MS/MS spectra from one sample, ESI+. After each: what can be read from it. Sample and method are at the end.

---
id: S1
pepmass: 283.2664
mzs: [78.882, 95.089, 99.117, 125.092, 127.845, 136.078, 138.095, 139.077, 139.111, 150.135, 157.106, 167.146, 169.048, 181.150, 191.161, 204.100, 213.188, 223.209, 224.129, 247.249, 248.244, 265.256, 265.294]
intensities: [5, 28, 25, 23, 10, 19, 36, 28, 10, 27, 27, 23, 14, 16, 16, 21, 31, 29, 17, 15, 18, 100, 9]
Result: Neutral losses: H2O to 265.256. By mass alone: 99.117 C7H15+. Observed at 54 s.

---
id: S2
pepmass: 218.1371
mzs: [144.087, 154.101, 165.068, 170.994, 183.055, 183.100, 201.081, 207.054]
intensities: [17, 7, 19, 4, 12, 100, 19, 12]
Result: Best ion formula, uncertain: C10H20NO4+. (p = 0.73). Observed at 119 s.
Annotated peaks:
  183.100: C10H15O3+ loss of H2O + NH3

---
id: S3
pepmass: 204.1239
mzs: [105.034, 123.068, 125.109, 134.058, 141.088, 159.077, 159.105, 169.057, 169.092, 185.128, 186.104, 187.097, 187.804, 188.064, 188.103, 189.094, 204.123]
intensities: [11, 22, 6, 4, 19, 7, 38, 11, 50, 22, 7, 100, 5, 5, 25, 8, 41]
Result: The ion is C9H18NO4+. A better scan would help confirm this. Observed at 144 s.

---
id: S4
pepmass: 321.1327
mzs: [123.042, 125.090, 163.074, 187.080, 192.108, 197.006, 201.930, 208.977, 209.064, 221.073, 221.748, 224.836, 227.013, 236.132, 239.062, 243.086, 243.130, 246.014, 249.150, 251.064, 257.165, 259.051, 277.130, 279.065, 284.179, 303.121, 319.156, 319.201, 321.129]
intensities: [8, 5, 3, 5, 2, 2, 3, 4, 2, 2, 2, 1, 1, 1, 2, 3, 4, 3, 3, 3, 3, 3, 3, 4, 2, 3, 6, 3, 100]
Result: Neutral losses: H2O to 303.121, C6H6 to 243.086. Observed at 214 s.

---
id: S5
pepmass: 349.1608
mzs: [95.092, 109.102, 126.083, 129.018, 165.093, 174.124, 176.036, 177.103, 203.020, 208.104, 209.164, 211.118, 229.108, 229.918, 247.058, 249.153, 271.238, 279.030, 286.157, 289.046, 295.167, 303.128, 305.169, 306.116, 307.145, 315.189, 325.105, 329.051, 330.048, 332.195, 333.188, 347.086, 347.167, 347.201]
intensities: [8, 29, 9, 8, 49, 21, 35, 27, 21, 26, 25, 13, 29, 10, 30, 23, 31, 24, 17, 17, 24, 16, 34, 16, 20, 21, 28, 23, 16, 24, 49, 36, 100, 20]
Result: Neutral losses: CO2 to 305.169. By mass alone: 109.102 C8H13+. Observed at 220 s.

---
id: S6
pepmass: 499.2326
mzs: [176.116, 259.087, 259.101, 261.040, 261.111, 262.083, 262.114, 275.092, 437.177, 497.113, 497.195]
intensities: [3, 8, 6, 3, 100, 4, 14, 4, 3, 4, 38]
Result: Best ion formula, uncertain: C26H36NaO8+. (p = 0.88). Observed at 252 s.
Annotated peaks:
  275.092: C15H15O5+

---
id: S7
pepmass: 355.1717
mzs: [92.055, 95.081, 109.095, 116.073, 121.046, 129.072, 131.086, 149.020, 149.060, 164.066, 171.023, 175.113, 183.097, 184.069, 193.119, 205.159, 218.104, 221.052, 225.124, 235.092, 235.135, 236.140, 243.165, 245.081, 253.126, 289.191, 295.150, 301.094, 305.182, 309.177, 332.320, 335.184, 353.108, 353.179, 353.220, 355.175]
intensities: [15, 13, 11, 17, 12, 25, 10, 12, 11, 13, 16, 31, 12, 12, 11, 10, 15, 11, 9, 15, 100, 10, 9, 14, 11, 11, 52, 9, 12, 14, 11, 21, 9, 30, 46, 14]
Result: Neutral losses: C2H4O2 to 295.150, C6H10O5 to 193.119. Observed at 256 s.

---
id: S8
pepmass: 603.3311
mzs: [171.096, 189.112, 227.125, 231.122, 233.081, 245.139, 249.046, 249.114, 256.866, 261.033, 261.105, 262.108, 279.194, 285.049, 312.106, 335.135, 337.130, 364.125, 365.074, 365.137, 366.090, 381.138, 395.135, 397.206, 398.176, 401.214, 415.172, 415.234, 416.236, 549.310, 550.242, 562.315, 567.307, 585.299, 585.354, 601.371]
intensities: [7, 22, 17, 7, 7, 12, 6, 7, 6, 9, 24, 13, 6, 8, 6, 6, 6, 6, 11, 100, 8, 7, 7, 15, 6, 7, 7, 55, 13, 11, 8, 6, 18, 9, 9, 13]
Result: The ion is C30H51O12+. A better scan would help confirm this. Observed at 315 s.

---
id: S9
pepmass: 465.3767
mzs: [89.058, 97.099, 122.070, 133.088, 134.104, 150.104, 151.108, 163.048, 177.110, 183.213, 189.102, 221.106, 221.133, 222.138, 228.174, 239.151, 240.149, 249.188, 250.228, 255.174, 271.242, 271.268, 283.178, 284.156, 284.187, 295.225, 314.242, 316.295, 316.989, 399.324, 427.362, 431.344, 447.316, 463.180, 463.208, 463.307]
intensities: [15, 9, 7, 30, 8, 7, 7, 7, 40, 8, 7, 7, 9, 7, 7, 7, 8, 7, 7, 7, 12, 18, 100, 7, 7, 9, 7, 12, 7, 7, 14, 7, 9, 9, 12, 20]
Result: Best ion formula, uncertain: C25H53O7+. (p = 0.58). Observed at 412 s.
Annotated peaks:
  183.213: C13H27+
  239.151: C10H23O6+
  283.178: C12H27O7+
Possible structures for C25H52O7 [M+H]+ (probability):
  CCCCCCCCCCCCCOCCOCCOCCOCCOCCOCCO, p=0.20
  CCCCCCCCC(CCCC)OCCOCCOCCOCCOCCOCCO, p=0.07
  CCCCCCCC(CCCCC)OCCOCCOCCOCCOCCOCCO, p=0.06
  CCCCCCCOCCOCCOCCOCCOCCOCCOCCCCCC, p=0.05
  CCCCCCC(CCCCC)COCCOCCOCCOCCOCCOCCO, p=0.05
  none of these, p=0.57

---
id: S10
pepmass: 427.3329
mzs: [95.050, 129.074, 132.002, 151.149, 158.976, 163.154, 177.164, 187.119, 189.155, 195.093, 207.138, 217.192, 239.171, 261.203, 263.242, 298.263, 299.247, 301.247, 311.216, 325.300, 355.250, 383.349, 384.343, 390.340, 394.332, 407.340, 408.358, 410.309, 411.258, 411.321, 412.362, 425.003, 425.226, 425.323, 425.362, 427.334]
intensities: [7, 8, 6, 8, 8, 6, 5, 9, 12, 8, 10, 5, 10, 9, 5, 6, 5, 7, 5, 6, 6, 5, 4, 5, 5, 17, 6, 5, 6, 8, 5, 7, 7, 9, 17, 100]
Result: Neutral losses: NH3 to 410.309. By mass alone: 163.154 C6H19N4O+, 151.149 C11H19+. Observed at 461 s.

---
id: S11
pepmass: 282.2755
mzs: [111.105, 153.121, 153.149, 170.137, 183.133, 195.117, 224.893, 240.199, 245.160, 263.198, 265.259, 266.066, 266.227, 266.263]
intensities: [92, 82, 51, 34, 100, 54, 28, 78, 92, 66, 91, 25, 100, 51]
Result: Best ion formula, uncertain: C18H36NO+. A better scan would help confirm this. Observed at 559 s.

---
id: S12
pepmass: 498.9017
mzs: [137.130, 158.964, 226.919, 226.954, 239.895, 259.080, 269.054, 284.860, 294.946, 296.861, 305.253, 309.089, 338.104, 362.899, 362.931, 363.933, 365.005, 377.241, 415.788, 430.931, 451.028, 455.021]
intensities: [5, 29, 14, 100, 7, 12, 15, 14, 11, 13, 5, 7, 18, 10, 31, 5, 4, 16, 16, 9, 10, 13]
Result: Reads as inorganic or metal-containing ion. A better scan would help confirm this. (p = 0.54). Observed at 597 s.

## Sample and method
Source given for the study: environmental samples
Mass spectrometer: maXis
Method: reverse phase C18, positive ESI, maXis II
Treatment: cadaver decomposition
Setting: semi-arid steppe facility
Material: soil swab near human cadaver
Data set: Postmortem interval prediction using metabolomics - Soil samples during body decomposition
